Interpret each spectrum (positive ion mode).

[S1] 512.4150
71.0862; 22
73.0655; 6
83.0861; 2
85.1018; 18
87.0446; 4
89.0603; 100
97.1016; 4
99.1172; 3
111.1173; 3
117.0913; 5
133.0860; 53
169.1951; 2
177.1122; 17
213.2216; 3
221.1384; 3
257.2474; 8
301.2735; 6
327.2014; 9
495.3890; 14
Mass differences fit NH3 to 495.3890. Assigned ions: 133.0860 C6H13O3+, 89.0603 C4H9O2+. Likely Dodecylheptaglycol, CCCCCCCCCCCCOCCOCCOCCOCCOCCOCCOCCO or a close isomer (C26H54O8, [M+NH4]+). Estimated probability 0.70. tR 13.4 min.
Candidates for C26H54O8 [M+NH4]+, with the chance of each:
- Dodecylheptaglycol, CCCCCCCCCCCCOCCOCCOCCOCCOCCOCCOCCO 70%
- not listed 30%

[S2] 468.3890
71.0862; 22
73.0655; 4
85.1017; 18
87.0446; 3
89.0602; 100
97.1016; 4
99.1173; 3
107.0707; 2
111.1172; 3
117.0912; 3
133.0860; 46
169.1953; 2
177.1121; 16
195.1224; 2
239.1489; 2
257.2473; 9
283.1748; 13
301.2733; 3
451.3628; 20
Mass differences fit NH3 to 451.3628. Peaks explained: 451.3628 C24H51O7+, 71.0862 C5H11+. Tentatively Hexaethylene glycol monododecyl ether, CCCCCCCCCCCCOCCOCCOCCOCCOCCOCCO or a related isomer (C24H50O7, [M+NH4]+). Class: Organooxygen compounds. Estimated probability 0.56. tR 13.4 min.
Candidates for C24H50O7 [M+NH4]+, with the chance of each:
- Hexaethylene glycol monododecyl ether, CCCCCCCCCCCCOCCOCCOCCOCCOCCOCCO 56%
- not listed 44%

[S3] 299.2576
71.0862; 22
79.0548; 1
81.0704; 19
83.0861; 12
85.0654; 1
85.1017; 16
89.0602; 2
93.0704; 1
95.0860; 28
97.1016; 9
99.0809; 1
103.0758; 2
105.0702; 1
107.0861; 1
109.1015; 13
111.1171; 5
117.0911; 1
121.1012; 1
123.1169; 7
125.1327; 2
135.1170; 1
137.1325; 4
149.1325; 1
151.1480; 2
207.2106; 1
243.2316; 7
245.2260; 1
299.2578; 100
A weak lead: MG 15:0, C18H36O4, [M+H-H2O]+. Estimated probability 0.56. tR 13.4 min.

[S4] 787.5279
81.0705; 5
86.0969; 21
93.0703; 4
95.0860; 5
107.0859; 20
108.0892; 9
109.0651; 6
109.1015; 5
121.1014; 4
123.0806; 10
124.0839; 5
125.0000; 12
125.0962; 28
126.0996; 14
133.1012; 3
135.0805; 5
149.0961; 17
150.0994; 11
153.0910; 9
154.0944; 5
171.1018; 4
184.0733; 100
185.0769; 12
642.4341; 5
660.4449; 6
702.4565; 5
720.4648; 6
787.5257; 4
Low-mass fragments fit 149.0961 C10H13O+, 125.0962 C8H13O+, 123.0806 C8H11O+, 107.0859 C8H11+, 86.0969 C5H12N+. tR 13.4 min.

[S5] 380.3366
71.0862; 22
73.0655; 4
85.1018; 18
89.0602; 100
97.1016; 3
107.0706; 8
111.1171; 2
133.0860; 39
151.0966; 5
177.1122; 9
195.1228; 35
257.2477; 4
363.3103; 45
Mass differences fit NH3 to 363.3103. Likely 3,6,9,12-Tetraoxatetracosan-1-ol, CCCCCCCCCCCCOCCOCCOCCOCCO or a close isomer (C20H42O5, [M+NH4]+). Estimated probability 0.82. tR 13.5 min.
Candidates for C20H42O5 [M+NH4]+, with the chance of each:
- 3,6,9,12-Tetraoxatetracosan-1-ol, CCCCCCCCCCCCOCCOCCOCCOCCO 82%
- 2-[2-[2-[2-(3-methylundecoxy)ethoxy]ethoxy]ethoxy]ethanol, CCCCCCCCC(C)CCOCCOCCOCCOCCO 6%
- not listed 12%

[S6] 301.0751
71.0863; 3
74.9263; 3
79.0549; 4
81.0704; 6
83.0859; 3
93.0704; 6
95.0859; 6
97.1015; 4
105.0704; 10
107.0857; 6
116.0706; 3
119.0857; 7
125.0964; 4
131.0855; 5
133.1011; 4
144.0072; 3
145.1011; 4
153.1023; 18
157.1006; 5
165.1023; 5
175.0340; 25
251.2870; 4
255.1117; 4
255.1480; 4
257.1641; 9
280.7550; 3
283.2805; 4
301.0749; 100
Best ion formula, uncertain: C14H13N4O2S+. A better scan would help confirm this. tR 13.5 min.

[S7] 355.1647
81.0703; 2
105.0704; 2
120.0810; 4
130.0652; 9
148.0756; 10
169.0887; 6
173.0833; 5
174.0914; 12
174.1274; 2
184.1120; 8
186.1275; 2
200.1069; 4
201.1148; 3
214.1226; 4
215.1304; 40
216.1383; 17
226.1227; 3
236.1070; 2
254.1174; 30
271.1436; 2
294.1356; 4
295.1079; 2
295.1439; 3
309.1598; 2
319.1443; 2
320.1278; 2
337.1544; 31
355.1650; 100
Mass differences fit H2O to 337.1544. Main product ions: 337.1544 C20H21N2O3+, 254.1174 C16H16NO2+, 216.1383 C14H18NO+. [M+H]+ of C20H22N2O4; best candidate, uncertain: Asperorydine H, CNc1cccc2c1C(=O)C1C3C(O)=C(C(C)=O)C(=O)N3C(C)(C)C1C2. Estimated probability 0.66. tR 13.5 min.
Candidates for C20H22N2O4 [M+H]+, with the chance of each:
- Asperorydine H, CNc1cccc2c1C(=O)C1C3C(O)=C(C(C)=O)C(=O)N3C(C)(C)C1C2 66%
- not listed 34%

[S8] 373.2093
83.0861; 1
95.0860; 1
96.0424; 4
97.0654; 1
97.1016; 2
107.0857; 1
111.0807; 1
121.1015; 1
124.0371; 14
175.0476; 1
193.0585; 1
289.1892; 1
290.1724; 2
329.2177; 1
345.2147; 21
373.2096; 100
Mass differences fit CO to 345.2147. Best ion formula, uncertain: C19H30N2NaO4+. Estimated probability 0.51. tR 13.6 min.

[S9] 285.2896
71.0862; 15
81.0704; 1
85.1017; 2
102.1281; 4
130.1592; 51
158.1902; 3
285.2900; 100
Peaks explained: 130.1592 C8H20N+, 102.1281 C6H16N+, 71.0862 C5H11+. Ion C17H37N2O+, likely [M+H]+ of C17H36N2O; structure open. Class: Organic carbonic acids and derivatives. Estimated probability 0.85. tR 13.6 min.

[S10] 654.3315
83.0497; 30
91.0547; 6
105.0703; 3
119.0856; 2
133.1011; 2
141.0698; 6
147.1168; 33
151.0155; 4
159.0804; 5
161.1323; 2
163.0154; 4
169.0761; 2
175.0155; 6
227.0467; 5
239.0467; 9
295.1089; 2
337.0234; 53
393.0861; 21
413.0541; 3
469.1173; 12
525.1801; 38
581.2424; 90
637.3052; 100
Mass differences fit NH3 to 637.3052. [M+NH4]+ of C33H50O8P2; best candidate, uncertain: CC(C)(C)c1ccc(OP2(=O)OCC3(CO2)COP(=O)(Oc2ccc(C(C)(C)C)cc2C(C)(C)C)OC3)c(C(C)(C)C)c1. Estimated probability 0.65. tR 13.6 min.
Candidates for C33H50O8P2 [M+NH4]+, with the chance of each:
- CC(C)(C)c1ccc(OP2(=O)OCC3(CO2)COP(=O)(Oc2ccc(C(C)(C)C)cc2C(C)(C)C)OC3)c(C(C)(C)C)c1 65%
- not listed 35%

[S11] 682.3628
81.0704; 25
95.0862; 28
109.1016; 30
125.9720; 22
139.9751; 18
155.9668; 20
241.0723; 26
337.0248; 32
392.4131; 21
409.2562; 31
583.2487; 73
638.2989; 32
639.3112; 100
Low-mass fragments fit 109.1016 C8H13+, 95.0862 C7H11+, 81.0704 C6H9+. tR 13.6 min.

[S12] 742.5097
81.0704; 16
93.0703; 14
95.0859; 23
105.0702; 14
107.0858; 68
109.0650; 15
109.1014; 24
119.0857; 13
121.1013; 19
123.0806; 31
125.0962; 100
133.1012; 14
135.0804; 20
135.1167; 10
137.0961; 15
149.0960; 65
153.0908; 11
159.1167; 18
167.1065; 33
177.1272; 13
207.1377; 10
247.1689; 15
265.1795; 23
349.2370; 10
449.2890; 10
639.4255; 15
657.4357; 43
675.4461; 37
[M+NH4]+ of C40H68O11; best candidate, uncertain: Nigericin, COC1CC(CC2CCC(C)C(C(C)C(=O)O)O2)OC2(OC(C)(C3CCC(C)(C4OC(C5OC(O)(CO)C(C)CC5C)CC4C)O3)CC2C)C1C. Estimated probability 0.52. tR 13.6 min.
Candidates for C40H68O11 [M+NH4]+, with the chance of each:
- Nigericin, COC1CC(CC2CCC(C)C(C(C)C(=O)O)O2)OC2(OC(C)(C3CCC(C)(C4OC(C5OC(O)(CO)C(C)CC5C)CC4C)O3)CC2C)C1C 52%
- Abierixin, COC1CC(CC(O)CCC(C)C=C(C)C(=O)O)OC2(OC(C)(C3CCC(C)(C4OC(C5OC(O)(CO)C(C)CC5C)CC4C)O3)CC2C)C1C 12%
- CC1CC(C)C(O)(CO)OC1C1CC(C)C(C2(C)CCC(C3(C)CC(C)C4(OC(CC5CCC(C)C(C(C)C(=O)O)O5)CC(CO)C4C)O3)O2)O1 4%
- not listed 32%

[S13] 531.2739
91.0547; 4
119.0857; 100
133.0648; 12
Tentative formulas, best first: C33H39O6+, score 0.81. Under C33H39O6+: fragments: 133.0648 C9H9O+, 119.0857 C9H11+, 91.0547 C7H7+. tR 13.6 min.

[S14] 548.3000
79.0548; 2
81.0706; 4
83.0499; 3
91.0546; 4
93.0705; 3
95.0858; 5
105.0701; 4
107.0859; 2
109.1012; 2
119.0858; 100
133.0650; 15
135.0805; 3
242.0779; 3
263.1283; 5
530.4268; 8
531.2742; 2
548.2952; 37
Tentative formulas, best first: C33H42NO6+, score 0.72. Under C33H42NO6+: fragment formulas: 133.0650 C9H9O+, 119.0858 C9H11+. tR 13.6 min.

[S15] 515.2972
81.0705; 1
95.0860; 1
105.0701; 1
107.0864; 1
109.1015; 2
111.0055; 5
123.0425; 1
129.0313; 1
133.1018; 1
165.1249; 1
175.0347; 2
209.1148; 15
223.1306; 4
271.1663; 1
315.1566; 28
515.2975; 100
Best ion formula, uncertain: C28H44NaO7+. Estimated probability 0.51. tR 13.6 min.

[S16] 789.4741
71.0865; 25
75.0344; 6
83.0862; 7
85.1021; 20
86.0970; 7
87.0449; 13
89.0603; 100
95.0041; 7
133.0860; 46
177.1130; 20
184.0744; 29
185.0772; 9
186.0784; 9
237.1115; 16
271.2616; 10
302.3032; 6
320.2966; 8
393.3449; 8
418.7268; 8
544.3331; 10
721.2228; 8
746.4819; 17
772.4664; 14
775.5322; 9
Best ion formula, uncertain: C42H70NaO12+. Another ion of the same compound would help confirm this. Estimated probability 0.64. tR 13.7 min.

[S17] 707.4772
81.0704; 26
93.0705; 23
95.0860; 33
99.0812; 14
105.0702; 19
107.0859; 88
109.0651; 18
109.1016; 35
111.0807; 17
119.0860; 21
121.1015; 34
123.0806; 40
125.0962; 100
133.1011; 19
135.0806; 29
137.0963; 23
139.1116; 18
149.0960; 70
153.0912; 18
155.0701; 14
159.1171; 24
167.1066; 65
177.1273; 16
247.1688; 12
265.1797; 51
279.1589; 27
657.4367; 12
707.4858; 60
Low-mass fragments fit 149.0960 C10H13O+, 125.0962 C8H13O+, 123.0806 C8H11O+, 109.1016 C8H13+, 107.0859 C8H11+. Tentative formulas, best first: C37H73O8P2+, score 0.53. The first would be C37H72O8P2 as [M+H]+. tR 13.7 min.

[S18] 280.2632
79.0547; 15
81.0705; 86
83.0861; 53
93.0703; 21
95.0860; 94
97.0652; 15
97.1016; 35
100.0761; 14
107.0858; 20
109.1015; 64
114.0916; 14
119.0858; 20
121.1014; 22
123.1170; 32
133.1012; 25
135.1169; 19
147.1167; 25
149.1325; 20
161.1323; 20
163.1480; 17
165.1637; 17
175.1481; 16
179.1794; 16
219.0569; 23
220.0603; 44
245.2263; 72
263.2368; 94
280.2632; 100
Mass differences fit NH3 to 263.2368, H2O + NH3 to 245.2263. Main product ions: 263.2368 C18H31O+, 245.2263 C18H29+, 95.0860 C7H11+, 81.0705 C6H9+. Likely the lipid FA 18:2 amide (C18H33NO, [M+H]+). Estimated probability 0.78. tR 13.7 min.

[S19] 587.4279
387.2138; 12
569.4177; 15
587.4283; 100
Mass differences fit H2O to 569.4177. Best ion formula, uncertain: C34H60NaO6+. Estimated probability 0.82. tR 13.8 min.

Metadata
Instrument: Q Exactive
Study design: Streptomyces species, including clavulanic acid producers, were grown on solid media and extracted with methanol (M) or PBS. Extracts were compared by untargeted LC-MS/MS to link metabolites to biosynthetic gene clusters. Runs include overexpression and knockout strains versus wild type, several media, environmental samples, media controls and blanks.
Sample metadata: medium: YMS; run type: medium control; extract: methanol
Data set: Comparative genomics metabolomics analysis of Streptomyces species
